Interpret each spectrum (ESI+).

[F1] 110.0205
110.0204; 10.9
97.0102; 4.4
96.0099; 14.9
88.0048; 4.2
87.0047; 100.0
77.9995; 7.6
Likely magnesium adduct ion: MgC2H4N3O+. (p = 0.92). Eluted at 14.9 min.

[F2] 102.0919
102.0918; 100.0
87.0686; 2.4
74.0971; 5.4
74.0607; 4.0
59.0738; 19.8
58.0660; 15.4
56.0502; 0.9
Losses from the precursor: CO to 74.0971, C2H4 to 74.0607. Eluted at 14.4 min.

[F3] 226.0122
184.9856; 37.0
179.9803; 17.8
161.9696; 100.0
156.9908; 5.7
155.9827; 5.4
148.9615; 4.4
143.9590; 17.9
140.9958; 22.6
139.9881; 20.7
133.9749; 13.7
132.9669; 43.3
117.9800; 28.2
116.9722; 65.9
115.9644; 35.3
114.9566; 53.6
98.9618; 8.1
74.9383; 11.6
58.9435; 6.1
Likely inorganic or metal-containing ion. (p = 0.80). Eluted at 14.6 min.

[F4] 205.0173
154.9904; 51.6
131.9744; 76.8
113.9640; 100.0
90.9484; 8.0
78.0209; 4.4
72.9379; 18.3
Likely inorganic or metal-containing ion. (p = 0.80). Eluted at 14.6 min.

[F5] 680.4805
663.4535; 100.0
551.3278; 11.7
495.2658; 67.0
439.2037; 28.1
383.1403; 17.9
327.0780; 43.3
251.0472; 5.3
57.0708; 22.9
Likely Tris(2,4-di-tert-butylphenyl)phosphate, CC(C)(C)c1ccc(OP(=O)(Oc2ccc(C(C)(C)C)cc2C(C)(C)C)Oc2ccc(C(C)(C)C)cc2C(C)(C)C)c(C(C)(C)C)c1 (C42H63O4P, [M+NH4]+). Likely class: Organic phosphoric acids and derivatives. (p = 0.73). Eluted at 14.9 min.
Structure candidates for C42H63O4P [M+NH4]+, most likely first: Tris(2,4-di-tert-butylphenyl)phosphate, CC(C)(C)c1ccc(OP(=O)(Oc2ccc(C(C)(C)C)cc2C(C)(C)C)Oc2ccc(C(C)(C)C)cc2C(C)(C)C)c(C(C)(C)C)c1 73%; not listed 27%
Fragment ions: 57.0708: C4H9+ from *C(C)(C)C; 251.0472: C12H12O4P+; 327.0780: C18H16O4P+; 439.2037: C26H32O4P+; 495.2658: C30H40O4P+; 663.4535: C42H64O4P+ (loss of NH3)

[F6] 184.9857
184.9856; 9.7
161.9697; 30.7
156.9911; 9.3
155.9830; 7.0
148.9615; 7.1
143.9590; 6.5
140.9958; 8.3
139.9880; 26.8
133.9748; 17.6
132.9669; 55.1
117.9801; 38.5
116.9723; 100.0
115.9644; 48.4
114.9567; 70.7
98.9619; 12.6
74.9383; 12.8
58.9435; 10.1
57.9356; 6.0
Likely inorganic or metal-containing ion. (p = 0.80). Eluted at 14.6 min.

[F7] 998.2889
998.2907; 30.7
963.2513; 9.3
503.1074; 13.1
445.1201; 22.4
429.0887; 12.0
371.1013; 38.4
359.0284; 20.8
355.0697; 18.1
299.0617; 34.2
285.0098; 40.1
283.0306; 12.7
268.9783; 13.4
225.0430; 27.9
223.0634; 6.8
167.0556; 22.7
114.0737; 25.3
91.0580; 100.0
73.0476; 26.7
Likely siloxane background ion. (p = 0.95). Eluted at 14.7 min.

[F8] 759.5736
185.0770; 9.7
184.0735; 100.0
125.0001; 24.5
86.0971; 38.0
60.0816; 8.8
Likely the lipid PC 34:2 (C42H80NO8P, [M+H]+). What was isolated is the M+1 isotope of that ion. (p = 0.84). Eluted at 14.7 min.

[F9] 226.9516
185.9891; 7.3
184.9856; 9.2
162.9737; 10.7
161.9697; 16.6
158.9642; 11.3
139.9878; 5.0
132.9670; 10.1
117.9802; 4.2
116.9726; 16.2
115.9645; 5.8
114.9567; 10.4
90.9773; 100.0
Likely inorganic or metal-containing ion. (p = 0.80). Eluted at 14.9 min.

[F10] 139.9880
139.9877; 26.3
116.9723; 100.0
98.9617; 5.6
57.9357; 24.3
Likely inorganic or metal-containing ion. (p = 0.80). Eluted at 14.8 min.

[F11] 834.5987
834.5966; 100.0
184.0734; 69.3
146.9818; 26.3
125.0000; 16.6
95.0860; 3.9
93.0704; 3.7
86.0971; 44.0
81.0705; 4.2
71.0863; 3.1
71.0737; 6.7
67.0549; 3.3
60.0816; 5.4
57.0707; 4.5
Unassigned. Eluted at 14.6 min.

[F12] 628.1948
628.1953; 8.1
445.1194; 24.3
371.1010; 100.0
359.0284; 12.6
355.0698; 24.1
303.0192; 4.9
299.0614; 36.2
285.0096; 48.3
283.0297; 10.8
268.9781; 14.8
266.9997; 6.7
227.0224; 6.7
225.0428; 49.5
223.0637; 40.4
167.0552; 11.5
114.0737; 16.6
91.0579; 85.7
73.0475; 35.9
Likely siloxane background ion. (p = 0.95). Eluted at 15.0 min.

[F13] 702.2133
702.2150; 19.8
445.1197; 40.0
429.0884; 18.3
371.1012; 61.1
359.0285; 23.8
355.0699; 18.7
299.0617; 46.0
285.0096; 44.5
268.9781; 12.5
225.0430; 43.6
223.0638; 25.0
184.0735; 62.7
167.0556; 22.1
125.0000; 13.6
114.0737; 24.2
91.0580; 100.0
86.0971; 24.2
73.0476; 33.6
Likely siloxane background ion. This scan alone may not settle the call. (p = 0.93). Eluted at 14.4 min.

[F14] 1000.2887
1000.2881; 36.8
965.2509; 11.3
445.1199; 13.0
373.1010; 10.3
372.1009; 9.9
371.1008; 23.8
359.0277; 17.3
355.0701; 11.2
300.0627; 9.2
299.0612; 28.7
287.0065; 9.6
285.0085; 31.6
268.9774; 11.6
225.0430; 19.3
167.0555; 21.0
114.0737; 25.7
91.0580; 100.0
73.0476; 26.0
Likely siloxane background ion. (p = 0.95). Eluted at 14.3 min.

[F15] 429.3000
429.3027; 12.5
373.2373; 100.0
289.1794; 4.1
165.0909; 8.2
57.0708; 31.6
Best ion formula, uncertain: C27H41O4+. (p = 0.85). Eluted at 14.4 min.
Structure candidates for C27H40O4 [M+H]+, most likely first: CC(C)=CCC1(C)C(=O)C(CC=C(C)C)(CC=C(C)C)C(=O)C(C(=O)CC(C)C)=C1O 9%; CCC(C)C(=O)C1=C(O)C(CC=C(C)C)=C(OC)C(CC=C(C)C)(CC=C(C)C)C1=O 8%; CCC(C)C(=O)C1=C(O)C(C)(CC=C(C)C)C(=O)C(CC=C(C)C)(CC=C(C)C)C1=O 6%; CCC(C)=CCC1(CC=C(C)C)C(=O)C(C(=O)C(C)CC)=C(O)C(CC=C(C)C)=C1O 5%; not listed 72%
Fragment ions: 57.0708: C4H9+; 165.0909: C10H13O2+; 373.2373: C23H33O4+ (loss of C4H8); 429.3027: C27H41O4+ precursor

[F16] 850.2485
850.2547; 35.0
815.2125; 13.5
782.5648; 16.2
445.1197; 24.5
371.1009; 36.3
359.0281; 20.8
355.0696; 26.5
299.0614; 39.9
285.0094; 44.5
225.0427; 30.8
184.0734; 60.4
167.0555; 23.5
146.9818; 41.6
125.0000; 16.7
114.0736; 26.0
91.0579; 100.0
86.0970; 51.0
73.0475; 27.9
No annotation. Eluted at 14.9 min.

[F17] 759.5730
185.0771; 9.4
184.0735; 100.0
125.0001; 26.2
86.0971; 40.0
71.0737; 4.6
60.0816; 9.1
[M+H]+ of PC 34:2, C42H80NO8P. What was isolated is the M+1 isotope of that ion. (p = 0.91). Eluted at 14.3 min.

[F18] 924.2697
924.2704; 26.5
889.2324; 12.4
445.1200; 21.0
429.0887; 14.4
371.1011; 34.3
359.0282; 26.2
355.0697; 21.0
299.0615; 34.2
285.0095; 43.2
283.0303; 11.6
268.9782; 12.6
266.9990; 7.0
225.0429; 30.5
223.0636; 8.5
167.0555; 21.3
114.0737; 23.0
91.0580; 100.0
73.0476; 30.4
Likely siloxane background ion. (p = 0.95). Eluted at 14.5 min.

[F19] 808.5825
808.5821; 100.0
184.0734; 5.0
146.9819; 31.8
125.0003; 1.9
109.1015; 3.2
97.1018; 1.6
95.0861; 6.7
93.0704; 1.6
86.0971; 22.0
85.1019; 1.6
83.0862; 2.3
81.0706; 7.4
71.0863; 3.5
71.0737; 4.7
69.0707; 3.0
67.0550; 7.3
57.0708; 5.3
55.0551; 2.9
Likely formula C44H84NO8P ([M+Na]+, ion C44H84NNaO8P+). Likely class: Glycerophospholipids. (p = 0.73). Eluted at 14.6 min.
Fragment ions: 55.0551: C4H7+; 57.0708: C4H9+; 67.0550: C5H7+; 69.0707: C5H9+; 71.0863: C5H11+; 81.0706: C6H9+; 83.0862: C6H11+; 85.1019: C6H13+; 86.0971: C5H12N+; 93.0704: C7H9+; 95.0861: C7H11+; 97.1018: C7H13+; 109.1015: C8H13+; 146.9819: C2H5NaO4P+; 808.5821: C44H84NNaO8P+ precursor

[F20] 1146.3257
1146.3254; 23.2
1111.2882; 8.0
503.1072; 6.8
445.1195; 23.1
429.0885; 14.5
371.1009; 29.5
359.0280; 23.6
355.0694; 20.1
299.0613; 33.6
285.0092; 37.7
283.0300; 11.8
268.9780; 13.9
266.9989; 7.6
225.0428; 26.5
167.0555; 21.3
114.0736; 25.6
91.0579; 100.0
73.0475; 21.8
Likely siloxane background ion. (p = 0.95). Eluted at 14.8 min.

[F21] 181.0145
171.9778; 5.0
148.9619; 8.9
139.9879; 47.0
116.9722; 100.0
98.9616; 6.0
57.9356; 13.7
Likely inorganic or metal-containing ion. (p = 0.80). Eluted at 14.6 min.

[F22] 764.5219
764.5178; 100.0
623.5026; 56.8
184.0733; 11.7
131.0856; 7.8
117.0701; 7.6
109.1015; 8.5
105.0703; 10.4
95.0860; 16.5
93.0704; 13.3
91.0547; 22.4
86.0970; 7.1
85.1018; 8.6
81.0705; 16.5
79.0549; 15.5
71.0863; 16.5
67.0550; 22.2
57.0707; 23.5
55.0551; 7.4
No confident match or formula. Eluted at 14.8 min.

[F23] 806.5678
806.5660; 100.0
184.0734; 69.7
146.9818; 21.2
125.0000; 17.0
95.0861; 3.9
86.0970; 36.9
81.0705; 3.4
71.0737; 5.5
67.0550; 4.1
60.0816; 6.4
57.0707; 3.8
No confident match or formula. Eluted at 14.6 min.

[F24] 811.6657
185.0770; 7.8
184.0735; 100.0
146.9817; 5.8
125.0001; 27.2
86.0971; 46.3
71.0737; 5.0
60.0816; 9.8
Likely the lipid SM 42:3;O2 (C47H91N2O6P, [M+H]+). (p = 0.78). Eluted at 14.6 min.
Fragment ions: 60.0816: C3H10N+; 86.0971: C5H12N+; 125.0001: C2H6O4P+; 184.0735: C5H15NO4P+

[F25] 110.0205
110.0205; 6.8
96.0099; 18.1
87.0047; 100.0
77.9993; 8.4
Likely magnesium adduct ion: MgC2H4N3O+. (p = 0.92). Eluted at 14.3 min.

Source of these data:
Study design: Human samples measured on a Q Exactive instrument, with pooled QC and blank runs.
Run type: blank
Method: Q Exactive
Title: data grenoble-08-06-2020-blabla
MassIVE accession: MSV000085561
